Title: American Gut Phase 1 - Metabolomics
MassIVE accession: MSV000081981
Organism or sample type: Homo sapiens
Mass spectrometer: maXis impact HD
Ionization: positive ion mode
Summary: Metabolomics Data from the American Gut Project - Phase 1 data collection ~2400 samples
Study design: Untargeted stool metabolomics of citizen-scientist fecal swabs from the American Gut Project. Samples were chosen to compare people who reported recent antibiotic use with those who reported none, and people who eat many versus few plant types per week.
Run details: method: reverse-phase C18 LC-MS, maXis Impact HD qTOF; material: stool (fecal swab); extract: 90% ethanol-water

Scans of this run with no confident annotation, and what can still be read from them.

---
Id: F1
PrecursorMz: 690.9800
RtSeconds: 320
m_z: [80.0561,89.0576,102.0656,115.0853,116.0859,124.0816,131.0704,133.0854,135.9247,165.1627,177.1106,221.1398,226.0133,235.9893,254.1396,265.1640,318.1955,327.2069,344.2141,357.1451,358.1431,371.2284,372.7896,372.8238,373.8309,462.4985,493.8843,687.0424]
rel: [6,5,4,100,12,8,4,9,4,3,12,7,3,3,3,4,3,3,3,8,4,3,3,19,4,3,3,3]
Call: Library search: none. No confident formula. Low-mass fragments fit 133.0854 C6H13O3+, 115.0853 C5H11N2O+.

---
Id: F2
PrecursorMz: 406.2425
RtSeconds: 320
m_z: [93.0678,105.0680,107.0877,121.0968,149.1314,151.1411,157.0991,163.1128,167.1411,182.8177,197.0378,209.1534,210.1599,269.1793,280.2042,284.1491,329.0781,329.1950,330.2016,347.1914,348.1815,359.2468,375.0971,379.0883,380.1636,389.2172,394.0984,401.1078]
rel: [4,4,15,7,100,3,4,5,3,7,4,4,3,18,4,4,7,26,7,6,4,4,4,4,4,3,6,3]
assignment: [null,null,null,null,"C11H17+",null,null,null,null,null,null,"C13H21O2+ loss of C6H15NO6",null,null,null,null,null,"C17H29O6+ loss of C2H7NO2",null,null,null,null,null,null,null,null,null,null]
Call: Best ion formula, uncertain: C19H36NO8+. A better scan would help confirm this.

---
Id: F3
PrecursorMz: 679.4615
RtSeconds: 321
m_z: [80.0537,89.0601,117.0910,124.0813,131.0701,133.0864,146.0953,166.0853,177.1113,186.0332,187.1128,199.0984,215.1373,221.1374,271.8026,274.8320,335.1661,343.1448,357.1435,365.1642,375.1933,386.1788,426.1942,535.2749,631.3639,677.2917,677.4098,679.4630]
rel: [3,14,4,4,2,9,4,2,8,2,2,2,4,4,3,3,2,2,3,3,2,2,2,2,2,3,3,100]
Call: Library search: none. No confident formula. Low-mass fragments fit 146.0953 C10H12N+, 131.0701 C6H11O3+, 117.0910 C6H13O2+, 89.0601 C4H9O2+. Possible markers: 89.0601 (polyethylene glycol unit).

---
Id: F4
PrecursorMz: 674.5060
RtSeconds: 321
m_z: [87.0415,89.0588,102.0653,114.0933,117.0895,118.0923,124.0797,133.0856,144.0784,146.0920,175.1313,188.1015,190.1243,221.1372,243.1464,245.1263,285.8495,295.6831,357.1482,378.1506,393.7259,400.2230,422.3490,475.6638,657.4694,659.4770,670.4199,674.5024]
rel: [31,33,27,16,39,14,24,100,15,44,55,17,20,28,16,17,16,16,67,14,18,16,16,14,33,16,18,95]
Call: Best ion formula, uncertain: C33H72NO12+. A better scan would help confirm this.

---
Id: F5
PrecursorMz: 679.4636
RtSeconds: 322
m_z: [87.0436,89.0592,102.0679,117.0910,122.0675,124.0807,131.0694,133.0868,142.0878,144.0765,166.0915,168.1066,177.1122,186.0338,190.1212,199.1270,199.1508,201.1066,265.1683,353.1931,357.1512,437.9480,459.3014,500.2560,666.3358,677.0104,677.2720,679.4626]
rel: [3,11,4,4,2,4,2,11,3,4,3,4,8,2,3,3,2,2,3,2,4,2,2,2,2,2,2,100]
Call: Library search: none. No confident formula. Low-mass fragments fit 117.0910 C6H13O2+, 89.0592 C4H9O2+, 87.0436 C4H7O2+. Possible markers: 89.0592 (polyethylene glycol unit).

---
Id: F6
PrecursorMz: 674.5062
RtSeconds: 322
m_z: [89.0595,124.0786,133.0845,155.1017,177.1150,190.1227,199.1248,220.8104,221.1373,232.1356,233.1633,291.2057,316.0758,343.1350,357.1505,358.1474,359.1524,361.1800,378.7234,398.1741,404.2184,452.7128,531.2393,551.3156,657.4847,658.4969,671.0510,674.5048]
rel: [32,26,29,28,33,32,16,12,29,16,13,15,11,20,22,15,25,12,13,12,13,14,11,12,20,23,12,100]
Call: Best ion formula, uncertain: C33H72NO12+. A better scan would help confirm this.

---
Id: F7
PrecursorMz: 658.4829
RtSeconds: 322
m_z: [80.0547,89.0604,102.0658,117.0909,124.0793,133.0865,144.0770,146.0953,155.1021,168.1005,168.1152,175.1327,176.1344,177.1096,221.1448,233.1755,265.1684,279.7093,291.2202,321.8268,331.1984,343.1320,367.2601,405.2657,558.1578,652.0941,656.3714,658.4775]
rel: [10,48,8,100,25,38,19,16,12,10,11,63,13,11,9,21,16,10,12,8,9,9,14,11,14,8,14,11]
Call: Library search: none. No confident formula. Low-mass fragments fit 146.0953 C10H12N+, 117.0909 C6H13O2+.

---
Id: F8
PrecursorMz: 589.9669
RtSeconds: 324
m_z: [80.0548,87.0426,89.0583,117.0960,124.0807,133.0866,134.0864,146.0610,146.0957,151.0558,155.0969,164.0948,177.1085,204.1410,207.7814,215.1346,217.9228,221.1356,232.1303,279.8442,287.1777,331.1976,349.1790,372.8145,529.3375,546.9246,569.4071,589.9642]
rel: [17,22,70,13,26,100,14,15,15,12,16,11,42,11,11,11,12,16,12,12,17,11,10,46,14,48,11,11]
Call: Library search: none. No confident formula. Low-mass fragments fit 146.0957 C10H12N+, 89.0583 C4H9O2+, 87.0426 C4H7O2+. Possible markers: 89.0583 (polyethylene glycol unit).
